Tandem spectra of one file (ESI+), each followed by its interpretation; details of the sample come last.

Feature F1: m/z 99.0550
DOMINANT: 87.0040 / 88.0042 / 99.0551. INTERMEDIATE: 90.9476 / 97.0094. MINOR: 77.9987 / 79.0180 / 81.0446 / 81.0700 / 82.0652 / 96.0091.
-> Ion formula C4H7N2O+; adduct and structure open. This scan alone may not settle the call. Some main peaks are unassigned, so the spectrum may be mixed. RT 218 s.

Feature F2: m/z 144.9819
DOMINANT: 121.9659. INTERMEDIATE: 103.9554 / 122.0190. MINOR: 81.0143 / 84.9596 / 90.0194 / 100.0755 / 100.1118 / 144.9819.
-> Reads as inorganic or metal-containing ion. (p = 0.80). RT 219 s.

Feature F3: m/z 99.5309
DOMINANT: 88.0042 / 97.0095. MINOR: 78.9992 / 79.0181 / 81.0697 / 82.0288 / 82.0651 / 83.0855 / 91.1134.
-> Unassigned. RT 219 s.

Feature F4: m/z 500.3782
DOMINANT: 117.0908 [C6H13O2+] / 175.1326 [C9H19O3+]. INTERMEDIATE: 115.0751 [C6H11O2+] / 233.1739 [C12H25O4+]. MINOR: 76.0028 / 86.9418 / 99.0801 [C6H11O+] / 101.0956 / 121.8856 / 157.1218 / 173.8723 / 181.0040 / 207.9496 / 229.9255 / 251.9340 / 260.1919 / 291.2155 / 300.7589 / 402.2415 / 422.0624 / 447.3456 / 483.3507 [C24H51O9+ loss of NH3].
-> Likely PPG (8), CC(O)COC(C)COC(C)COC(C)COC(C)COC(C)COC(C)COC(C)CO (C24H50O9, [M+NH4]+). Class: Organooxygen compounds. (p = 0.77). RT 223 s.
Possible structures for C24H50O9 [M+NH4]+ (probability): 0.77 PPG (8), CC(O)COC(C)COC(C)COC(C)COC(C)COC(C)COC(C)COC(C)CO; 0.05 OCCCOCCCOCCCOCCCOCCCOCCCOCCCOCCCO; 0.04 CC(O)COC(C)COC(C)COC(C)COCC(C)OCC(C)OCC(C)OCC(C)O; 0.14 none of these

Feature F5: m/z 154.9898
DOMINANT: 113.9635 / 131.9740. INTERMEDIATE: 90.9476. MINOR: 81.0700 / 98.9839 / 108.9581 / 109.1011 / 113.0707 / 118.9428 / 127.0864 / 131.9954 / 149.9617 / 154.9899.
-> Reads as inorganic or metal-containing ion. (p = 0.80). RT 239 s.

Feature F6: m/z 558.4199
DOMINANT: 117.0909 [C6H13O2+] / 175.1327 [C9H19O3+]. INTERMEDIATE: 115.0754 [C6H11O2+] / 233.1742 [C12H25O4+]. MINOR: 97.0649 / 99.0804 [C6H11O+] / 101.0960 [C6H13O+] / 157.1219 / 159.1381 / 251.1854 / 291.2160 [C15H31O5+] / 349.2606 / 447.3460 / 541.3942.
-> Tentatively PPG (9), CC(O)COC(C)COC(C)COC(C)COC(C)COC(C)COC(C)COC(C)COC(C)CO (C27H56O10, [M+NH4]+). Class: Organooxygen compounds. (p = 0.67). RT 240 s.
Possible structures for C27H56O10 [M+NH4]+ (probability): 0.67 PPG (9), CC(O)COC(C)COC(C)COC(C)COC(C)COC(C)COC(C)COC(C)COC(C)CO; 0.33 none of these

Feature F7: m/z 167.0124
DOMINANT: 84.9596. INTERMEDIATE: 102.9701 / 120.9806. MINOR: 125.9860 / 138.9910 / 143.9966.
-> Reads as inorganic or metal-containing ion. (p = 0.80). RT 241 s.

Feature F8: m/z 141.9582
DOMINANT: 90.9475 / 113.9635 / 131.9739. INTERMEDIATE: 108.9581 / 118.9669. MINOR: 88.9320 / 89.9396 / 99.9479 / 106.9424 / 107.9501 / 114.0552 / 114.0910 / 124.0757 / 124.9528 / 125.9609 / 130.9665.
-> Reads as inorganic or metal-containing ion. (p = 0.80). RT 242 s.

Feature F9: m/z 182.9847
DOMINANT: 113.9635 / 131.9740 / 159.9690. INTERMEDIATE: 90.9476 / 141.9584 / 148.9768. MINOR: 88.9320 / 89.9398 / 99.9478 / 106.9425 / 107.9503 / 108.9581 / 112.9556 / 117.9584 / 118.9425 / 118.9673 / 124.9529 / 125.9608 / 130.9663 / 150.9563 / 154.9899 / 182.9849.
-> Reads as iron adduct ion (FeC5H7N2O2+). (p = 0.91). RT 242 s.

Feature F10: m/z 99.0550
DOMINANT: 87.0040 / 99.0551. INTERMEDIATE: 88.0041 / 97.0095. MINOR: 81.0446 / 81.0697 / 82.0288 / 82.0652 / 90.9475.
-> C4H7N2O+; most likely C4H6N2O as [M+H]+. No structure assigned. RT 243 s.

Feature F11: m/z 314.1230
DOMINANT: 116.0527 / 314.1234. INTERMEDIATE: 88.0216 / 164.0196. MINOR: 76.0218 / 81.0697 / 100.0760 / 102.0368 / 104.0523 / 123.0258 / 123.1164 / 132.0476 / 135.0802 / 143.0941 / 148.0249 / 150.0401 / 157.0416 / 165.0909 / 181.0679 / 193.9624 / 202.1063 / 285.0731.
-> Candidate ion formulas, none certain: C15H24NO2S2+ (score 0.71, explains 89%). Top candidate: [M+H]+ of C15H23NO2S2. Under C15H24NO2S2+: peaks explained: 181.0679 C10H13OS+, 165.0909 C10H13O2+, 164.0196 C5H10NOS2+, 150.0401 C5H12NS2+, 135.0802 C9H11O+, 132.0476 C5H10NOS+, 123.1164 C9H15+, 116.0527 C5H10NS+, 88.0216 C3H6NS+. RT 244 s.

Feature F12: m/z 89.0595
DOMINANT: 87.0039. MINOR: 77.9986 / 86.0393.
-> Tentative composition C4H9O2+. This scan alone may not settle the call. RT 245 s.

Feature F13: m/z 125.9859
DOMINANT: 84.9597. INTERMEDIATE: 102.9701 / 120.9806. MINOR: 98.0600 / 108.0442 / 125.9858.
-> Reads as calcium adduct ion (CaC3H4NO2+). (p = 0.65). RT 246 s.

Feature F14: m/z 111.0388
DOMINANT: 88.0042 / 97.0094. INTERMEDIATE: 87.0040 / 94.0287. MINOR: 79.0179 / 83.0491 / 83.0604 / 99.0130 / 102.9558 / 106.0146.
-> Not annotated. RT 246 s.

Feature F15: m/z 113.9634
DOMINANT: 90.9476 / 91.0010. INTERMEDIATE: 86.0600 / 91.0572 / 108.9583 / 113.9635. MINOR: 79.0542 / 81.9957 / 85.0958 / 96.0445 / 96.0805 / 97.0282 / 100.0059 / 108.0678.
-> Unknown. RT 248 s.

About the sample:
Species: Homo sapiens
MS platform: Q Exactive
Material: tooth powder
Method: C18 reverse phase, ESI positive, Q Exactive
Clinical group: no disease reported
Extract: methanol-water (1:1)
Title: phase2 1000 teeth
